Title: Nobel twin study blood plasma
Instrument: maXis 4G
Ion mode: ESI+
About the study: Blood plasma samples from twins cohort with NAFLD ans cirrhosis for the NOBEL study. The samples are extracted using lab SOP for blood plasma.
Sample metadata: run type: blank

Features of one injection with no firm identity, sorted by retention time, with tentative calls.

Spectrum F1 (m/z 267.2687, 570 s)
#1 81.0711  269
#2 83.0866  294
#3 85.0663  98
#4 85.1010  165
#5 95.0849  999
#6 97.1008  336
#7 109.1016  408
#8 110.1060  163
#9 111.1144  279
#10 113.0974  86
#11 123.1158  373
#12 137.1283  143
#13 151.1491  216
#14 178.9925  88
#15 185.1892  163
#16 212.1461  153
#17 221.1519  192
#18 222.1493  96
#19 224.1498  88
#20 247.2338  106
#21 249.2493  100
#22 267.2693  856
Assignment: Composition C18H35O+; not identified further.

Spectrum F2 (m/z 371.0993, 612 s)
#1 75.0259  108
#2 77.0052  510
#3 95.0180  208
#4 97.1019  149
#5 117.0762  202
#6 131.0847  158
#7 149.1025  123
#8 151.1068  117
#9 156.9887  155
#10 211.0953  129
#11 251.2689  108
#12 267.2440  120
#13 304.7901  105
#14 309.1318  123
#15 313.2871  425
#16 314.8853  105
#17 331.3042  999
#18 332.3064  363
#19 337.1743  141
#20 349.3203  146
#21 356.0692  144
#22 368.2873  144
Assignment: Low-mass fragments fit 151.1068 C5H15N2O3+, 131.0847 C10H11+, 97.1019 C7H13+.

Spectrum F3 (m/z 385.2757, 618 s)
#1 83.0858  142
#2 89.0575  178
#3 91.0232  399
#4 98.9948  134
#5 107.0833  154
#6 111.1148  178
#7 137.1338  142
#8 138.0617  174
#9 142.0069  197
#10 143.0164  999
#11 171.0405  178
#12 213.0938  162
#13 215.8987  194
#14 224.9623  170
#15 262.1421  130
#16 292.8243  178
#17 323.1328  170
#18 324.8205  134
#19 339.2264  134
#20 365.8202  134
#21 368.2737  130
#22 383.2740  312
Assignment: Low-mass fragments fit 83.0858 C6H11+.

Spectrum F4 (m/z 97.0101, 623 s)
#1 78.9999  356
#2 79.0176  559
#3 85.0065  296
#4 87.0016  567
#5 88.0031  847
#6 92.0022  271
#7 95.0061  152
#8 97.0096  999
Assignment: Ion formula probably C2H3F2O2+. Much of the strong signal is not assigned to this ion.

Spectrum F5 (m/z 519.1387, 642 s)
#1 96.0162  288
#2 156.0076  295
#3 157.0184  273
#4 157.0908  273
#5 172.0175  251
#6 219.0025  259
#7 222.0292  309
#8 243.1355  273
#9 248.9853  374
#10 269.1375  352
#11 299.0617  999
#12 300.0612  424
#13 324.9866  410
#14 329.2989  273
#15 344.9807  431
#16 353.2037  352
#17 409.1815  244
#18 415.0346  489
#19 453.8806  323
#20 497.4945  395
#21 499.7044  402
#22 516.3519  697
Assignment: Likely siloxane background ion. A better scan would help confirm this.

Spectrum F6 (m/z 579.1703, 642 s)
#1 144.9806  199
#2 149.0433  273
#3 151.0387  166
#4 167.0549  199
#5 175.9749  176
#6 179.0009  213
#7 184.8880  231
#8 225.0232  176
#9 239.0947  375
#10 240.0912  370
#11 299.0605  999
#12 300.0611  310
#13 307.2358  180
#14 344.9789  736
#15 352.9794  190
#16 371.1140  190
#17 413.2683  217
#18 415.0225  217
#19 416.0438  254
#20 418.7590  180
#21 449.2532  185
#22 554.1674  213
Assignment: Likely siloxane background ion. A better scan would help confirm this.

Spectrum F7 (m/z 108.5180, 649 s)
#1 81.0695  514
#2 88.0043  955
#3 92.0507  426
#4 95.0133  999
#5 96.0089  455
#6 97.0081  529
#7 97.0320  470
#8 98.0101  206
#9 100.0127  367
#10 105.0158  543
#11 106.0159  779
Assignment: No confident match or formula.

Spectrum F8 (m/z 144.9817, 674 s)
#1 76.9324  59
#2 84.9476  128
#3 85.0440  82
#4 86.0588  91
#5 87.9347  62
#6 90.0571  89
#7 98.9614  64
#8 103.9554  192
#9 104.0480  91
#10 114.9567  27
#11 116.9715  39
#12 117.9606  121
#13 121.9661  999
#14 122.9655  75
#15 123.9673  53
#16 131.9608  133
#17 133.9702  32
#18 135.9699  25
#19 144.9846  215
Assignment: Likely inorganic or metal-containing ion.
